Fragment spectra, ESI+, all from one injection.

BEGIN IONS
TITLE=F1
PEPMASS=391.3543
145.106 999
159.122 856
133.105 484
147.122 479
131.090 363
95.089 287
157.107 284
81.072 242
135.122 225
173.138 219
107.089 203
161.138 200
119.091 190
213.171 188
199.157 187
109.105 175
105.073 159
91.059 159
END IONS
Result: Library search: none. No formula scored well. Eluted at 476 s.

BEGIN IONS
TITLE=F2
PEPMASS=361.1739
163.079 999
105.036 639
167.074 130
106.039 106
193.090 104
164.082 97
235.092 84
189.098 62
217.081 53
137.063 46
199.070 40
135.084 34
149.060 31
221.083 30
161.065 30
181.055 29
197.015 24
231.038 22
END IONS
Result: Ion formula probably C19H25N2O5+. Another ion of the same compound would help confirm this. Some main peaks are unassigned, so the spectrum may be mixed. Eluted at 182 s.

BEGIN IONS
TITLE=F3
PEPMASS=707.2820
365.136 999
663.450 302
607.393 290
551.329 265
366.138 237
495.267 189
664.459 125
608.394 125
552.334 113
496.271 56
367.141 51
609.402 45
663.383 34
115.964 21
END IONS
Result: Ion formula probably C40H44NaO10+. Another ion of the same compound would help confirm this. Eluted at 681 s.

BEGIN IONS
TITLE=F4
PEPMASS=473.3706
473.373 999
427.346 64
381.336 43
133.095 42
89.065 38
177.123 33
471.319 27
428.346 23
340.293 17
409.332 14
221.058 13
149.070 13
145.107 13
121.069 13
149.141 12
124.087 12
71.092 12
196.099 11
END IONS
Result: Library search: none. No formula scored well. Mass differences fit CH3NO to 428.346. Small ions: 149.141 C5H17N4O+. Eluted at 429 s.

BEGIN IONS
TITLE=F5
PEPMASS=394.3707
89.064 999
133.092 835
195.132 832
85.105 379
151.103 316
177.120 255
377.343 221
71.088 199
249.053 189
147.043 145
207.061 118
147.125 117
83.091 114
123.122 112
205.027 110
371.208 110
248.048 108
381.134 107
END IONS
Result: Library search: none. No formula scored well. Mass differences fit NH3 to 377.343. Small ions: 147.125 C5H15N4O+. Eluted at 444 s.

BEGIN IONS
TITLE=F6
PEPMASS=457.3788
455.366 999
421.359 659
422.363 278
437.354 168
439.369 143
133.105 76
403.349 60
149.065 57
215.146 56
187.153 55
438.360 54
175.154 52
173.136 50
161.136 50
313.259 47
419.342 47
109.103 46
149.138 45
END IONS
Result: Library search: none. Candidate ion formulas, none certain: C29H49N2O2+ (62% of fragment height). The first would be C29H48N2O2 as [M+H]+. If C29H49N2O2+: peaks explained: 439.369 C29H47N2O+, 421.359 C29H45N2+, 109.103 C8H13+. Mass differences fit H2O to 439.369, 2 H2O to 421.359. Eluted at 486 s.

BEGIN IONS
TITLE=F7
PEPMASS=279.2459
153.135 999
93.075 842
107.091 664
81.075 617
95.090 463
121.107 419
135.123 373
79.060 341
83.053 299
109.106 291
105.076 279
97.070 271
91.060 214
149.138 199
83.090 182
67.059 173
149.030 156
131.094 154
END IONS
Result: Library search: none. No formula scored well. Small ions: 149.138 C5H17N4O+. Eluted at 426 s.

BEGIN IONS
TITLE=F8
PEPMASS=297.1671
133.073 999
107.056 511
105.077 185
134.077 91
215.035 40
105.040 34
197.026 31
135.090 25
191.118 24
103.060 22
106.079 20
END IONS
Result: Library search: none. No formula scored well. Eluted at 248 s.

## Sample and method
Organism: Homo sapiens
MS platform: maXis
Preparation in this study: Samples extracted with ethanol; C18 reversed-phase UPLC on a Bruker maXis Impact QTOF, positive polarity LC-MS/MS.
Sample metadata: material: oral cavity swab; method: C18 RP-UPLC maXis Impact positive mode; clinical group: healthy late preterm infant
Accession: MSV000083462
